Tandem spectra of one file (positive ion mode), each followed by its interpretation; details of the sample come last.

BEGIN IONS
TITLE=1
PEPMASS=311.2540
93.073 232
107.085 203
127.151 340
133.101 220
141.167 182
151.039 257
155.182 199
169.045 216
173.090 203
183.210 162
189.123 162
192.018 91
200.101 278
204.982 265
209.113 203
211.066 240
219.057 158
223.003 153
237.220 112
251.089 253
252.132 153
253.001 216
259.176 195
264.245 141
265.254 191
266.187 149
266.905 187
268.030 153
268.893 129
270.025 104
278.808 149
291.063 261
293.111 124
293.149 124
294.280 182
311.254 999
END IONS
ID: Low-mass fragments fit 107.085 C8H11+. Retention time: 124 s.

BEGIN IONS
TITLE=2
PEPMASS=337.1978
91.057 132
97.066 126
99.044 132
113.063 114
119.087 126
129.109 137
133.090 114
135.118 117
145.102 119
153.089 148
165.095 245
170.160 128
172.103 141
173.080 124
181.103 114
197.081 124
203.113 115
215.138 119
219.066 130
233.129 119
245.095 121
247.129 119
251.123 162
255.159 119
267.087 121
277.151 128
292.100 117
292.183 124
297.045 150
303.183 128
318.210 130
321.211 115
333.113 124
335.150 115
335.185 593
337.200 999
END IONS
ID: Best ion formula, uncertain: C17H30NaO5+. The call may need more than this one scan. Retention time: 214 s.

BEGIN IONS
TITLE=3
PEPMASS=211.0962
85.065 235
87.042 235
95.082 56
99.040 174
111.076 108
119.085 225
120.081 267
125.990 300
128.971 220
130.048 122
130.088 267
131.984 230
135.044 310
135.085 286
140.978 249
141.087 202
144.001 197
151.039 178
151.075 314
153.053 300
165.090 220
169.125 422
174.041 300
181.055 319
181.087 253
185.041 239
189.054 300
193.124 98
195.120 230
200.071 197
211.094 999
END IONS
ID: Neutral losses: CH2O2 to 165.090, C2H4O2 to 151.075. Low-mass fragments fit 120.081 C8H10N+, 119.085 C9H11+, 85.065 C5H9O+. Retention time: 89 s.

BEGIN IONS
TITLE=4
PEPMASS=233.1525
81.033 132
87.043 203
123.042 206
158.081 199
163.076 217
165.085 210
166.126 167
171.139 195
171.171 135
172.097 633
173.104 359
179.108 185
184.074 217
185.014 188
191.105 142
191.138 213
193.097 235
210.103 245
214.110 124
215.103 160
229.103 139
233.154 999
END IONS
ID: Neutral losses: C3H6 to 191.105. Low-mass fragments fit 87.043 C4H7O2+. Retention time: 296 s.

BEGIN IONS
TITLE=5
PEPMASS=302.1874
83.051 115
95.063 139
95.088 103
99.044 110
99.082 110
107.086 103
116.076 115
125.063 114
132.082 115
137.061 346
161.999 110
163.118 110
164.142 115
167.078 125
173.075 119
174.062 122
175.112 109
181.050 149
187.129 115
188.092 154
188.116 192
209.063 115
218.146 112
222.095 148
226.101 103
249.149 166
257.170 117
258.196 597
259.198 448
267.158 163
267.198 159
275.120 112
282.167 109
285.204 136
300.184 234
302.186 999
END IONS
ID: Neutral losses: CO2 to 258.196. Low-mass fragments fit 137.061 C8H9O2+, 107.086 C8H11+. Retention time: 225 s.

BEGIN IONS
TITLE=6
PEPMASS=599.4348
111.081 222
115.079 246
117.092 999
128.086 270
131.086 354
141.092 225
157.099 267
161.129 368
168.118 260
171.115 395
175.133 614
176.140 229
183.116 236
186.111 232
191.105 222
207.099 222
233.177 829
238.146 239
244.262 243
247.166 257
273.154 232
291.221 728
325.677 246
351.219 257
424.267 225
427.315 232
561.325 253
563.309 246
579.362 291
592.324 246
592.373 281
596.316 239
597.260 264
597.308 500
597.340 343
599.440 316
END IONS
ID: The ion is C30H63O11+. A better scan would help confirm this. Much of the strong signal is not assigned to this ion. Retention time: 314 s.

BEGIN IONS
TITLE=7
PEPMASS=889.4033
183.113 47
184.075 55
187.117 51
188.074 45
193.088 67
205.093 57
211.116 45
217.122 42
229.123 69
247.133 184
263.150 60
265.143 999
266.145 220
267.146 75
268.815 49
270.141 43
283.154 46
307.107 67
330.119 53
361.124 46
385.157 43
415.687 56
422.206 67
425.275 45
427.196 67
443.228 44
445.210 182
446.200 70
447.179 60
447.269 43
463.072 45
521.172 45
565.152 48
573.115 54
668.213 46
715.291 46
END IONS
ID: Best ion formula, uncertain: C42H65O20+. This ion alone may not settle the call. Retention time: 171 s.

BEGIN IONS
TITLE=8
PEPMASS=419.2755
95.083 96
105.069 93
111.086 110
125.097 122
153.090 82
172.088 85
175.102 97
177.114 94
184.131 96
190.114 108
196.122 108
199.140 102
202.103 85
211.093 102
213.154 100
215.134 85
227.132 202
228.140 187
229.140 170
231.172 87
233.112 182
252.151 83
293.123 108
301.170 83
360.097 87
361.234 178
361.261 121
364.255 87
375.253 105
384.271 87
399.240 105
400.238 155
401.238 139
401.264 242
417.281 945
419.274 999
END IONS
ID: Neutral losses: H2O to 401.264. Low-mass fragments fit 125.097 C8H13O+. Retention time: 291 s.

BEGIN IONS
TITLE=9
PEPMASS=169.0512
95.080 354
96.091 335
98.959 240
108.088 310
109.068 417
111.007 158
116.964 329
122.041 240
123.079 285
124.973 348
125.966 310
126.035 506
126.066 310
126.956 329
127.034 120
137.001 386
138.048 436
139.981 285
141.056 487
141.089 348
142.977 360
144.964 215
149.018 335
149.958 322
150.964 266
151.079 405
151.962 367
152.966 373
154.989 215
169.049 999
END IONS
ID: Neutral losses: CO to 141.056. Retention time: 63 s.

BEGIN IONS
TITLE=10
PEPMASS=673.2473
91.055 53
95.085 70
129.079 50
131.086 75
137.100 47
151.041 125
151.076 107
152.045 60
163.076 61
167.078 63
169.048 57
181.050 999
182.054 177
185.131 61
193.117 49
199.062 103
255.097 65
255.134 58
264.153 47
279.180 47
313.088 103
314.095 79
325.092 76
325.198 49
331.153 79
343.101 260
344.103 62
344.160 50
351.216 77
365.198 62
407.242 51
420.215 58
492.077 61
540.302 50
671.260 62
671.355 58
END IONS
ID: Fragments: 325.092 C15H17O8+, 181.050 C9H9O4+, 151.076 C9H11O2+. Best ion formula, uncertain: C32H42NaO14+. Retention time: 222 s.

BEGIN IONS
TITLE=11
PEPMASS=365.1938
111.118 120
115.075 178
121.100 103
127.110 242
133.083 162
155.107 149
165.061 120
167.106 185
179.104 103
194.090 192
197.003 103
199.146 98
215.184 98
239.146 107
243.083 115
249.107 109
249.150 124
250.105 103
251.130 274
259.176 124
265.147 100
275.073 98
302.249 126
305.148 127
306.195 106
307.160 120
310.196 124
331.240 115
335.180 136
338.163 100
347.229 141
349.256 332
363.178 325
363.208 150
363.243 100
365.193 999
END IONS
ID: Best ion formula, uncertain: C18H30NaO6+. This ion alone may not settle the call. Retention time: 225 s.

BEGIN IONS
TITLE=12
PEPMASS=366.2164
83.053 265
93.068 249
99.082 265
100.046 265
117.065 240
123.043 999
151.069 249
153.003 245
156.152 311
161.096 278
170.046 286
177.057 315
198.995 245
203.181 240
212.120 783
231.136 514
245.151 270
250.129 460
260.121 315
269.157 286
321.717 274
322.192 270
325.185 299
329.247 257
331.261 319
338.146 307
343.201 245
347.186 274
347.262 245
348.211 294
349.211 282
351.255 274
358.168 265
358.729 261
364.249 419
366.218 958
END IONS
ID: Low-mass fragments fit 117.065 C4H9N2O2+. Retention time: 292 s.

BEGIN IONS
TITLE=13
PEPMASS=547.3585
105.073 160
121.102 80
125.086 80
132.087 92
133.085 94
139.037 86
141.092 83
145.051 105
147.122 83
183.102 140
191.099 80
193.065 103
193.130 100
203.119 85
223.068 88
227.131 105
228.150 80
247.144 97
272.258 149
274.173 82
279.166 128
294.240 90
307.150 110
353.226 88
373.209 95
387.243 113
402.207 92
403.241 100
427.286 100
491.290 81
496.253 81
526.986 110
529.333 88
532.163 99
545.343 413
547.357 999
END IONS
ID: Low-mass fragments fit 141.092 C8H13O2+, 121.102 C9H13+. Retention time: 301 s.

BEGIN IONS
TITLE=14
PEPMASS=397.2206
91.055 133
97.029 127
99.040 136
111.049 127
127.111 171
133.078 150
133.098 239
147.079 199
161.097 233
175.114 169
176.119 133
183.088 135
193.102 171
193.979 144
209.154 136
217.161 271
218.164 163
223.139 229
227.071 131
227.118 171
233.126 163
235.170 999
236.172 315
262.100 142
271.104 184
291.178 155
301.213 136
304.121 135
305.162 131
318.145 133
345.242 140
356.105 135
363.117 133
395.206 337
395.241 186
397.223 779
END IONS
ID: Low-mass fragments fit 91.055 C7H7+. Retention time: 221 s.

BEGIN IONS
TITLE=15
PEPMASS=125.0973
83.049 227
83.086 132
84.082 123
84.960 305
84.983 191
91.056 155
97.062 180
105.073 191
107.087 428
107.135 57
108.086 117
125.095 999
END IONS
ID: Neutral losses: H2O to 107.087, C2H2O to 83.086. Low-mass fragments fit 83.086 C6H11+. Retention time: 165 s.

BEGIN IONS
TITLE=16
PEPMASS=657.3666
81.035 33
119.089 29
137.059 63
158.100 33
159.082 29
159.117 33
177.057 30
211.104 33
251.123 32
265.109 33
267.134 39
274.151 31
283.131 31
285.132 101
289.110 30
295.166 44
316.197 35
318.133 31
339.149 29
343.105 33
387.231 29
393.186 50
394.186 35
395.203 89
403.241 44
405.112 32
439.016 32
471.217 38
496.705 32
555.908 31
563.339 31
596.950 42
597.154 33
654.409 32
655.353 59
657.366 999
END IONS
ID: Best ion formula, uncertain: C28H58NaO15+. This ion alone may not settle the call. Retention time: 198 s.

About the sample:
Organism: Homo sapiens
Instrument: maXis
Preparation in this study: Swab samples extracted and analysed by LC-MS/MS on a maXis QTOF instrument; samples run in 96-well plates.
Material: skin of right hand
Data set: Amazon skin and environmental samples
Keywords: Amazon, skin, environment
